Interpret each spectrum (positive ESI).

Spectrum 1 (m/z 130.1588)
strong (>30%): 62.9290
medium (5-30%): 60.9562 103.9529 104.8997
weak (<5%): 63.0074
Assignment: Tentative composition C8H20N+. Much of the strong signal is not assigned to this ion. RT = 14.8 min

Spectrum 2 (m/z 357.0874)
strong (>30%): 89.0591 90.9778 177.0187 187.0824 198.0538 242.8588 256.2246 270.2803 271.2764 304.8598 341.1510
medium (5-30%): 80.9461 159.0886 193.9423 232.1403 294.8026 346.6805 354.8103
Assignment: Tentatively Penicillin G, CC1(C)SC2C(NC(=O)Cc3ccccc3)C(=O)N2C1C(=O)O or a related isomer (C16H18N2O4S, [M+Na]+). Much of the strong signal is not assigned to this ion. RT = 14.3 min

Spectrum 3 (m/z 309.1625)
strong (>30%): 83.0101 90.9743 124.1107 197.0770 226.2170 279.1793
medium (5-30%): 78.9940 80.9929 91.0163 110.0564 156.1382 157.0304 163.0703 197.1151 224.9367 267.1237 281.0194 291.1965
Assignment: Not annotated. RT = 14.8 min

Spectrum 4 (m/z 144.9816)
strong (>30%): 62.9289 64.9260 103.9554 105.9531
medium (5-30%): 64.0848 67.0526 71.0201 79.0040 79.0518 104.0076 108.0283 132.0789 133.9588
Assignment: Reads as inorganic or metal-containing ion. Estimated probability 0.80. RT = 14.9 min

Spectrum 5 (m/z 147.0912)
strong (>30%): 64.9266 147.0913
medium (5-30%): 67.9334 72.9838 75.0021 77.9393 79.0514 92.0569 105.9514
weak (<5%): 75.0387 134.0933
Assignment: The ion is C9H11N2+. A better scan would help confirm this. Much of the strong signal is not assigned to this ion. RT = 14.7 min

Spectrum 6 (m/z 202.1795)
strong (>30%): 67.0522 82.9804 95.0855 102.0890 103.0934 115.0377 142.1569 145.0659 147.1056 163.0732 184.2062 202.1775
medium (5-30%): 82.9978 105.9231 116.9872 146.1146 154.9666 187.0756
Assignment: Losses from the precursor: C2H4O2 to 142.1569. RT = 14.6 min

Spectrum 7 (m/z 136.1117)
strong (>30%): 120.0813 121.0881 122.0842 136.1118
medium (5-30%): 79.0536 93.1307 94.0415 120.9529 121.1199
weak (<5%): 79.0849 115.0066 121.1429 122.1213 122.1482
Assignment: The ion is C9H14N+. A better scan would help confirm this. RT = 14.8 min

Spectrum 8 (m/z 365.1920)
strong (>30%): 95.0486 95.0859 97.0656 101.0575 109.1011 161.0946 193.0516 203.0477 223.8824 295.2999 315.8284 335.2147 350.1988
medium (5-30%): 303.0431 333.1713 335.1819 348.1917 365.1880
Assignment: Losses from the precursor: CH2O to 335.1819. RT = 14.5 min

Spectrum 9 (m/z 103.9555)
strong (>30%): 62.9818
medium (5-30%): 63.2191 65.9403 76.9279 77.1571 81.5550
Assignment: Reads as inorganic or metal-containing ion. A better scan would help confirm this. Estimated probability 0.78. RT = 14.6 min

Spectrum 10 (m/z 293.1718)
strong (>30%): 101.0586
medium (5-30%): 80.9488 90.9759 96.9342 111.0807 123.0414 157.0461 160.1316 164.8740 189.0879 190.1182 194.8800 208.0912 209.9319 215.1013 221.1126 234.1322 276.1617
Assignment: Tentative composition C15H26NaO4+. Estimated probability 0.60. RT = 14.6 min.
Peaks:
  189.0879 C10H14NaO2+
  157.0461 C5H10NaO4+
  123.0414 C5H8NaO2+
  111.0807 C7H11O+
  101.0586 C5H9O2+

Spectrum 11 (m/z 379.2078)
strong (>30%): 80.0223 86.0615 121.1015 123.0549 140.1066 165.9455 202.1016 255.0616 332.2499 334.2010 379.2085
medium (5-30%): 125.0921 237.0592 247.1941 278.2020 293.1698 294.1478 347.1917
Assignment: Unassigned. RT = 14.9 min

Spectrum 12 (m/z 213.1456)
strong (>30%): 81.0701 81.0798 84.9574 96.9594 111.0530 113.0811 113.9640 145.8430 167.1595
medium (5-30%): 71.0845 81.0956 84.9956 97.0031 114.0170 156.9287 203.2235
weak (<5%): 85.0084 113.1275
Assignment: No annotation. RT = 14.7 min

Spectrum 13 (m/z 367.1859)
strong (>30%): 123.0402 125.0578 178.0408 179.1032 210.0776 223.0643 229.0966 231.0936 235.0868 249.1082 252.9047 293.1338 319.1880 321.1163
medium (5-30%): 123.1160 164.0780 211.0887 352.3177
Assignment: Unassigned. RT = 14.7 min

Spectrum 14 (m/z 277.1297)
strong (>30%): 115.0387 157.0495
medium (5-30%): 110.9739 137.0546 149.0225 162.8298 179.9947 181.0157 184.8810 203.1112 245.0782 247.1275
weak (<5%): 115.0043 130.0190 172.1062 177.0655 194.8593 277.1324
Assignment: Formula candidates: C13H17N4O3+ (44% of fragment height). RT = 14.5 min

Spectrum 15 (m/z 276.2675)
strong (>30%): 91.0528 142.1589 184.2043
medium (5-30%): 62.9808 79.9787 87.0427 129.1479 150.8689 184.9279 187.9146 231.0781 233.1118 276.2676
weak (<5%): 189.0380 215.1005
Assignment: The ion is C19H34N+. A better scan would help confirm this. Estimated probability 0.97. RT = 14.9 min.
Peaks:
  276.2676 precursor
  184.2043 C12H26N+
  142.1589 C9H20N+

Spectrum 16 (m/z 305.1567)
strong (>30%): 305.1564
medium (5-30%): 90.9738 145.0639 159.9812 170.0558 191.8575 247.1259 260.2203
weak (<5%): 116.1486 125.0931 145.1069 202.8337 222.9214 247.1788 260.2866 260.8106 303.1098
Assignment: Losses from the precursor: C6H12O6 to 125.0931. RT = 14.5 min

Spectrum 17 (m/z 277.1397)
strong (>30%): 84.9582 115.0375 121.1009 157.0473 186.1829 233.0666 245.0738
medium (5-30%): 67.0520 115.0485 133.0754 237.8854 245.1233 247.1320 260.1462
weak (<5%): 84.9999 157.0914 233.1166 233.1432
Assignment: Not annotated. RT = 14.8 min

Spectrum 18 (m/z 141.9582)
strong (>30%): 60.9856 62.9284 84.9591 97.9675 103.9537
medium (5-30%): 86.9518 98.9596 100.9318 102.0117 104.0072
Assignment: Reads as inorganic or metal-containing ion. Estimated probability 0.80. RT = 14.5 min

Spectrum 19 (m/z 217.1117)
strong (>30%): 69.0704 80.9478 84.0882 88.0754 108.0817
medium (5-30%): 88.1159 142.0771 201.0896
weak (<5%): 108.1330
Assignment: No confident match or formula. RT = 14.8 min

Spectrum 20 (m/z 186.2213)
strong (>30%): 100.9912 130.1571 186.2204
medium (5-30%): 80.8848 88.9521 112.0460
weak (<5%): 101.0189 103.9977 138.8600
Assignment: Tentative composition C12H28N+. RT = 14.5 min

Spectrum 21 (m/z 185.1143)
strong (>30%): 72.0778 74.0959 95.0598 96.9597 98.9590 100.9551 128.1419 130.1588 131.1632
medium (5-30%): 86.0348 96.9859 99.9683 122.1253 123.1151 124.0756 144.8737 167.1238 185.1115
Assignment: Not annotated. RT = 14.6 min

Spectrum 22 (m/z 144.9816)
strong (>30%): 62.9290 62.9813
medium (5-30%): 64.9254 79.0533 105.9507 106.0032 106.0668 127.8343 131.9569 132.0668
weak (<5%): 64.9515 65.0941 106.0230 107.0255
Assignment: Reads as inorganic or metal-containing ion. Estimated probability 0.80. RT = 14.4 min

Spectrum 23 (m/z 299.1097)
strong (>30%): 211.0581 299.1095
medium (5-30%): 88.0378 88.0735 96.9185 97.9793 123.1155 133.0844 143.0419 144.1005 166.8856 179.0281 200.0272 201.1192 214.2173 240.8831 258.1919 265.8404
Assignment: Tentatively Triethyl citrate, CCOC(=O)CC(O)(CC(=O)OCC)C(=O)OCC (C12H20O7, [M+Na]+). RT = 14.5 min

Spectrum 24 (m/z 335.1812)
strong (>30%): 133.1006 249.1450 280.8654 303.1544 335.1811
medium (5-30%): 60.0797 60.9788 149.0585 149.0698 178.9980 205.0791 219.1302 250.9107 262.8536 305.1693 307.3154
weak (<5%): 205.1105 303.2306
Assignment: Losses from the precursor: CH2O to 305.1693, CH4O to 303.1544. RT = 14.7 min

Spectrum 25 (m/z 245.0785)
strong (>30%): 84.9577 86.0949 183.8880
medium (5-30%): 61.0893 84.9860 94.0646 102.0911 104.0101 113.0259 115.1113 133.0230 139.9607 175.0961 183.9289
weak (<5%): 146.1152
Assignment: Not annotated. RT = 14.6 min

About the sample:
Species: Homo sapiens
MS platform: 6540 Q-TOF LC/MS
Study design: Human MAIT cells from healthy donors were stimulated for 16 h with cytokines (IL-12/IL-18), anti-CD3/CD28 antibodies or both, and compared with unstimulated cells. The study asks how TCR-dependent and TCR-independent stimulation change the intracellular metabolome.
Material: MAIT cells (CD161+ TCR Va7.2+), intracellular extract
Time: 16 h
Treatment: anti-CD3/CD28 antibodies
Project: Metabolomics Workbench ST001653 - GNPS Mucosal-Associated-Invariant-T (MAIT) cells stimulated with IL-12/IL-12, anti-CD3/CD28 or both for 16 hours
